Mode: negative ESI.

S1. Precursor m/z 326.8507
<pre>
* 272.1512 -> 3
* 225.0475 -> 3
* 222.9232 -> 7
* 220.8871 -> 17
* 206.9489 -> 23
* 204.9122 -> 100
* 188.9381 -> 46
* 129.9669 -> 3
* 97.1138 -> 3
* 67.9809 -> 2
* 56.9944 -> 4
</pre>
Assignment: Reads as inorganic or metal-containing ion. (p = 0.80). Observed at 17.7 min. Energy setting: 35.

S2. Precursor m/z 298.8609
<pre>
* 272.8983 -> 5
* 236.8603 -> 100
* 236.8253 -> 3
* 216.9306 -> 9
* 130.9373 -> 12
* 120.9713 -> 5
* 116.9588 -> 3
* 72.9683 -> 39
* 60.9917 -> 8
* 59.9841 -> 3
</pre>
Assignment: Reads as inorganic or metal-containing ion. (p = 0.80). Observed at 17.7 min. Energy setting: 35.

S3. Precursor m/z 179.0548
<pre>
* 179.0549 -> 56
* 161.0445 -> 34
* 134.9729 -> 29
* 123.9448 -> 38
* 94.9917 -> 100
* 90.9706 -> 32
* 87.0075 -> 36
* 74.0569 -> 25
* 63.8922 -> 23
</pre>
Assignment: The ion is C6H11O6-. A better scan would help confirm this. Much of the strong signal is not assigned to this ion. The spectrum may be mixed. Observed at 17.7 min. Energy setting: 35.

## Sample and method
Source: Mus musculus
Mass spectrometer: Thermo Q Exactive Orbitrap
Run details: treatment: 13C-glucose infusion of dam for 3 hours; time: embryonic day 10; material: fetal brain; health: normal pregnancy (euglycemic); genotype: wild type dam; chromatography: HILIC; SeQuant ZIC-HILIC (150 x 2.1mm,5um)
Project: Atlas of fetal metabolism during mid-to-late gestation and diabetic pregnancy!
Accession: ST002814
